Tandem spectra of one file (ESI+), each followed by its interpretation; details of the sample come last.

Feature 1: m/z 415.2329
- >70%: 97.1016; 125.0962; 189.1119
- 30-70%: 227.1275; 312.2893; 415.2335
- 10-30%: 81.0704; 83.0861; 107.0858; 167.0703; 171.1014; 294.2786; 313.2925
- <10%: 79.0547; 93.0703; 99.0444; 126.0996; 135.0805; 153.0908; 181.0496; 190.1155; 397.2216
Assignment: Likely formula C21H34O8 ([M+H]+, ion C21H35O8+). (p = 0.76). Retention time: 4.1 min.
Assigned peaks: 415.2335 = C21H35O8+ (precursor); 397.2216 = C21H33O7+ loss of H2O; 227.1275 = C12H19O4+; 189.1119 = C9H17O4+; 181.0496 = C9H9O4+; 171.1014 = C9H15O3+; 167.0703 = C9H11O3+; 153.0908 = C9H13O2+; 135.0805 = C9H11O+; 125.0962 = C8H13O+; 107.0858 = C8H11+; 99.0444 = C5H7O2+; 97.1016 = C7H13+; 93.0703 = C7H9+; 83.0861 = C6H11+; 81.0704 = C6H9+; 79.0547 = C6H7+

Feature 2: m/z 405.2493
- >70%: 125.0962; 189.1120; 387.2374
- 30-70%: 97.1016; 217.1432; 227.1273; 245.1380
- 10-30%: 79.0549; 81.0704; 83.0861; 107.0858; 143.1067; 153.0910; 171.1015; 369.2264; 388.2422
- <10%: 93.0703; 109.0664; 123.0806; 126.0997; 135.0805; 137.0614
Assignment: Ion formula probably C20H37O8+. Retention time: 3.9 min.
Assigned peaks: 387.2374 = C20H35O7+ loss of H2O; 369.2264 = C20H33O6+ loss of 2 H2O; 245.1380 = C12H21O5+; 227.1273 = C12H19O4+; 217.1432 = C11H21O4+; 189.1120 = C9H17O4+; 171.1015 = C9H15O3+; 153.0910 = C9H13O2+; 143.1067 = C8H15O2+; 135.0805 = C9H11O+; 125.0962 = C8H13O+; 123.0806 = C8H11O+; 107.0858 = C8H11+; 97.1016 = C7H13+; 93.0703 = C7H9+; 83.0861 = C6H11+; 81.0704 = C6H9+; 79.0549 = C6H7+

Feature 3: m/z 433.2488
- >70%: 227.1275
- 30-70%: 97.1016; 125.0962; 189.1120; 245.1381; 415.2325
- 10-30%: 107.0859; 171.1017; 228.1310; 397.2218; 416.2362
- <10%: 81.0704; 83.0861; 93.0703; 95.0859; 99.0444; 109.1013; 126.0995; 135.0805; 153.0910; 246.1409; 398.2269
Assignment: Probably not a sample metabolite as such: magnesium adduct ion, MgC18H39N3O5S+. (p = 0.54). Retention time: 4.1 min.

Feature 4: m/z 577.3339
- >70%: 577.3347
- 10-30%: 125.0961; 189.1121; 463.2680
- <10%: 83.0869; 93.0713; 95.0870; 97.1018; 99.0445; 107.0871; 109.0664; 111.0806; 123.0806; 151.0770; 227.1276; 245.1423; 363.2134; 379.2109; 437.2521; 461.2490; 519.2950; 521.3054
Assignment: Small ions: 125.0961 C8H13O+, 123.0806 C8H11O+, 111.0806 C7H11O+, 99.0445 C5H7O2+, 97.1018 C7H13+. Formula: undetermined. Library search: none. Retention time: 4.1 min.

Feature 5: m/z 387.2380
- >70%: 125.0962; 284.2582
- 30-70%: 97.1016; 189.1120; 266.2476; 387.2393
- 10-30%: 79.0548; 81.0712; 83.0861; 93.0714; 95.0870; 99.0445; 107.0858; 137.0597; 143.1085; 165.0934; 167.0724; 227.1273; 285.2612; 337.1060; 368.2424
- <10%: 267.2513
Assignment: The ion is C20H35O7+. This scan alone may not settle the call. (p = 0.95). Retention time: 3.9 min.
Assigned peaks: 387.2393 = C20H35O7+ (precursor); 227.1273 = C12H19O4+; 189.1120 = C9H17O4+; 137.0597 = C8H9O2+; 125.0962 = C8H13O+; 107.0858 = C8H11+; 99.0445 = C5H7O2+; 97.1016 = C7H13+; 83.0861 = C6H11+; 79.0548 = C6H7+

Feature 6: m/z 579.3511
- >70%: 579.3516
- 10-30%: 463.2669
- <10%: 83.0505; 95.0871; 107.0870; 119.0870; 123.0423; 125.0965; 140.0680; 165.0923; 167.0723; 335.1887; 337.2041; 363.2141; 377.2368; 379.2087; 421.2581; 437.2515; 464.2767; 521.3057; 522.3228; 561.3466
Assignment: Ion formula probably C32H51O9+. This scan alone may not settle the call. Retention time: 4.1 min.

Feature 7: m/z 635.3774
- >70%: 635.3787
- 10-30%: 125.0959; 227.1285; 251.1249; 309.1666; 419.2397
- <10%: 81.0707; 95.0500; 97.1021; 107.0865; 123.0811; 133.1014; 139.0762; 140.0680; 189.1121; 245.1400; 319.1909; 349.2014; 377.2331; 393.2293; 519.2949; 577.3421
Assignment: Ion formula probably C35H55O10+. This scan alone may not settle the call. (p = 0.52). Retention time: 4.1 min.
Assigned peaks: 635.3787 = C35H55O10+ (precursor); 519.2949 = C29H43O8+; 377.2331 = C22H33O5+; 349.2014 = C20H29O5+; 319.1909 = C19H27O4+; 227.1285 = C12H19O4+; 189.1121 = C9H17O4+; 139.0762 = C8H11O2+; 133.1014 = C10H13+; 125.0959 = C8H13O+; 123.0811 = C8H11O+; 107.0865 = C8H11+; 97.1021 = C7H13+; 95.0500 = C6H7O+; 81.0707 = C6H9+

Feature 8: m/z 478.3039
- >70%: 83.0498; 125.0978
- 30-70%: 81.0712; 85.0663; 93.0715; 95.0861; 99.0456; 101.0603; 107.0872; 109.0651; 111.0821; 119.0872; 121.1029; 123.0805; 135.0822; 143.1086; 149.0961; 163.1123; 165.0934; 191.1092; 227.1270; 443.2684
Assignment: Neutral losses: H2O + NH3 to 443.2684. Small ions: 163.1123 C11H15O+, 149.0961 C10H13O+, 123.0805 C8H11O+, 109.0651 C7H9O+, 101.0603 C5H9O2+, 95.0861 C7H11+, 83.0498 C5H7O+. Formula: undetermined. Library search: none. Retention time: 4.0 min.

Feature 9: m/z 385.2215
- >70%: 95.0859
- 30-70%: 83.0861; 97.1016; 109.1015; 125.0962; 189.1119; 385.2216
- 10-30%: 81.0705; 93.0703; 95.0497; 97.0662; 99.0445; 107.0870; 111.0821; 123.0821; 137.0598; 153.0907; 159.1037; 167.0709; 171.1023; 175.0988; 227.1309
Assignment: Ion formula probably C20H33O7+. This ion alone may not settle the call. (p = 0.82). Retention time: 4.1 min.
Assigned peaks: 385.2216 = C20H33O7+ (precursor); 189.1119 = C9H17O4+; 171.1023 = C9H15O3+; 167.0709 = C9H11O3+; 153.0907 = C9H13O2+; 137.0598 = C8H9O2+; 125.0962 = C8H13O+; 109.1015 = C8H13+; 99.0445 = C5H7O2+; 97.1016 = C7H13+; 95.0859 = C7H11+; 95.0497 = C6H7O+; 93.0703 = C7H9+; 83.0861 = C6H11+; 81.0705 = C6H9+

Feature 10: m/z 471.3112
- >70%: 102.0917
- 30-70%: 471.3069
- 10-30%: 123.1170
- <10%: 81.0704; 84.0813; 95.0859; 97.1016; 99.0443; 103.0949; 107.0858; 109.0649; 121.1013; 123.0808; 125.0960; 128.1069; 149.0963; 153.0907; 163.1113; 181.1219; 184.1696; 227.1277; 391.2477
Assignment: Small ions: 125.0960 C8H13O+, 123.1170 C9H15+, 102.0917 C5H12NO+, 81.0704 C6H9+. Formula: undetermined. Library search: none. Retention time: 3.9 min.

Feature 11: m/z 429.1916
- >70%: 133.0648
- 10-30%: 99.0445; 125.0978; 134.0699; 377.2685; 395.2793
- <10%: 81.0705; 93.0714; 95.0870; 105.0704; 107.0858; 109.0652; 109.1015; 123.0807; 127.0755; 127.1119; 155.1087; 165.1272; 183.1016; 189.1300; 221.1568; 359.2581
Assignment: Ion formula probably C24H29O7+. This scan alone may not settle the call. (p = 0.78). Retention time: 4.1 min.
Assigned peaks: 183.1016 = C10H15O3+; 165.1272 = C11H17O+; 133.0648 = C9H9O+; 127.1119 = C8H15O+; 127.0755 = C7H11O2+; 123.0807 = C8H11O+; 109.1015 = C8H13+; 109.0652 = C7H9O+; 107.0858 = C8H11+; 105.0704 = C8H9+; 99.0445 = C5H7O2+; 81.0705 = C6H9+

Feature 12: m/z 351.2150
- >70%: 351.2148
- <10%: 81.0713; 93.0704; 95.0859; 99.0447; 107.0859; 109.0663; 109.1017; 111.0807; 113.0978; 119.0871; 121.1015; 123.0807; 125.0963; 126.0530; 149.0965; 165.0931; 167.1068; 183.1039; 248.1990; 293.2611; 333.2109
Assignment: Ion formula probably C20H31O5+. This scan alone may not settle the call. Retention time: 4.0 min.

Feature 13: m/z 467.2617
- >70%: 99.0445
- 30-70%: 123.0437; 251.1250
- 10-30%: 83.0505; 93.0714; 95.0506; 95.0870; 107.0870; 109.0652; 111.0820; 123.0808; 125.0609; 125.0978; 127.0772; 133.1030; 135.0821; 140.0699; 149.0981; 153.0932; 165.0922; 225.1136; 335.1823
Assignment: Small ions: 123.0808 C8H11O+, 109.0652 C7H9O+, 99.0445 C5H7O2+. Formula: undetermined. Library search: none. Retention time: 4.0 min.

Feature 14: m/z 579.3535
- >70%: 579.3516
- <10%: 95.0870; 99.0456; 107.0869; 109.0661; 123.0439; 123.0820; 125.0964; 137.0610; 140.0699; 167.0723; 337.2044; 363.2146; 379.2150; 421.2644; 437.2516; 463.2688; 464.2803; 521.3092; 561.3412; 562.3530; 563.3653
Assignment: Ion formula probably C32H51O9+. This scan alone may not settle the call. Retention time: 4.0 min.

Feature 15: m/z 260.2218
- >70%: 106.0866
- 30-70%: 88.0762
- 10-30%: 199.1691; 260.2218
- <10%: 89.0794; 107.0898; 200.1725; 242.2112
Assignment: [M+H]+ of C14H29NO3, probably N,N-bis(2-hydroxyethyl)decanamide, CCCCCCCCCC(=O)N(CCO)CCO. Likely class: Fatty Acyls. (p = 0.77). Retention time: 4.2 min.
Assigned peaks: 260.2218 = C14H30NO3+ (precursor); 199.1691 = C12H23O2+ loss of C2H7NO; 106.0866 = C4H12NO2+ (*N(CCO)CCO); 88.0762 = C4H10NO+
Structure candidates for C14H29NO3 [M+H]+, most likely first: N,N-bis(2-hydroxyethyl)decanamide, CCCCCCCCCC(=O)N(CCO)CCO, p=0.77; something else, p=0.23

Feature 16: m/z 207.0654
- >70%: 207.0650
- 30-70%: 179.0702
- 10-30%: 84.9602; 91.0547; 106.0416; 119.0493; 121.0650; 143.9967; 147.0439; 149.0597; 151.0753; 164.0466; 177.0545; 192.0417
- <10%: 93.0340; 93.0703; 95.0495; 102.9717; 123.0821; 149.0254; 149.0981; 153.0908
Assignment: Ion formula probably C11H11O4+. (p = 0.81). Retention time: 4.1 min.
Assigned peaks: 207.0650 = C11H11O4+ (precursor); 192.0417 = C10H8O4+•; 179.0702 = C10H11O3+ loss of CO; 177.0545 = C10H9O3+ loss of CH2O; 164.0466 = C9H8O3+•; 151.0753 = C9H11O2+ loss of C2O2; 149.0597 = C9H9O2+ loss of C2H2O2; 147.0439 = C9H7O2+ loss of C2H4O2; 121.0650 = C8H9O+ loss of C3H2O3; 119.0493 = C8H7O+ loss of C3H4O3; 106.0416 = C7H6O+•; 95.0495 = C6H7O+; 93.0703 = C7H9+; 93.0340 = C6H5O+; 91.0547 = C7H7+

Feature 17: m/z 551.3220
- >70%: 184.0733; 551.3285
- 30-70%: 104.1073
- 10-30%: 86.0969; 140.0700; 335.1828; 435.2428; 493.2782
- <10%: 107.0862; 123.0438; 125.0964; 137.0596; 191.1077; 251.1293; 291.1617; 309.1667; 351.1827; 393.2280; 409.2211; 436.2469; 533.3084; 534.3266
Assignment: Small ions: 125.0964 C8H13O+, 123.0438 C7H7O2+, 107.0862 C8H11+, 104.1073 C5H14NO+, 86.0969 C5H12N+. Formula: undetermined. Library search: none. Retention time: 3.9 min.

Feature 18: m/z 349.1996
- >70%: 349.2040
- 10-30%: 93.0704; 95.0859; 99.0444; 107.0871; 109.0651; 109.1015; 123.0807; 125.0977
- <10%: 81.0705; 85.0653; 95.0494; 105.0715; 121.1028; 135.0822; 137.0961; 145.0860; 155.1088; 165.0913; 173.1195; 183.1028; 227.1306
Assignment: Small ions: 165.0913 C10H13O2+, 145.0860 C7H13O3+, 137.0961 C9H13O+, 123.0807 C8H11O+, 109.1015 C8H13+, 109.0651 C7H9O+, 99.0444 C5H7O2+, 95.0859 C7H11+, 95.0494 C6H7O+, 93.0704 C7H9+, 85.0653 C5H9O+, 81.0705 C6H9+. Formula: undetermined. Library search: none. Retention time: 3.9 min.

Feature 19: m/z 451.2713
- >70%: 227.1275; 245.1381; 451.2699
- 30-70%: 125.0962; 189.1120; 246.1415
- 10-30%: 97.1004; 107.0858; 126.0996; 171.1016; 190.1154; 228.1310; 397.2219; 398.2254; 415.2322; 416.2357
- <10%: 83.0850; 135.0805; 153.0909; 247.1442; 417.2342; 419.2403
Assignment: Ion formula probably C21H40NO9+. Retention time: 4.0 min.

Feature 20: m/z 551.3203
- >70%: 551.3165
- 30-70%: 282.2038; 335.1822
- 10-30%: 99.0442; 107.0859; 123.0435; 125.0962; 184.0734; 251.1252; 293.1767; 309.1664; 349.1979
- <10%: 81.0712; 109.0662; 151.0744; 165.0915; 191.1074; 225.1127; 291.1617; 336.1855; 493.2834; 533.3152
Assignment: Small ions: 165.0915 C10H13O2+, 125.0962 C8H13O+, 107.0859 C8H11+, 99.0442 C5H7O2+. Formula: undetermined. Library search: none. Retention time: 4.1 min.

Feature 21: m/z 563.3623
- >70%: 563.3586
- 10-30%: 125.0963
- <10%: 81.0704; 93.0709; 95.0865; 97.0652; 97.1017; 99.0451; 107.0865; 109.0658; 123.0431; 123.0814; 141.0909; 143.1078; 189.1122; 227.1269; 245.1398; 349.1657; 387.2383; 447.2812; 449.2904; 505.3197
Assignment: Small ions: 141.0909 C8H13O2+, 125.0963 C8H13O+, 97.1017 C7H13+, 97.0652 C6H9O+, 81.0704 C6H9+. Formula: undetermined. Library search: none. Retention time: 4.0 min.

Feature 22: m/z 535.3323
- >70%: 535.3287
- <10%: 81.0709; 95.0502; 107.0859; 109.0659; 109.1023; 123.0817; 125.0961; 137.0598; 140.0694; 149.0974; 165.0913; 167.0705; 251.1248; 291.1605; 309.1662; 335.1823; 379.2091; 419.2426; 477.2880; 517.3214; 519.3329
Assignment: Neutral losses: H2O to 517.3214. Small ions: 167.0705 C9H11O3+, 165.0913 C10H13O2+, 125.0961 C8H13O+, 107.0859 C8H11+. Formula: undetermined. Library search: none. Retention time: 4.0 min.

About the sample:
Listed for the study as a whole: Homo sapiens, environmental samples
Acquired on: Orbitrap (Q-Exactive)
Preparation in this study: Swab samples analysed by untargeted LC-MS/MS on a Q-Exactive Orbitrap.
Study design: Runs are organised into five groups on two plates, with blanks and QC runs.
Sample metadata: material: swab
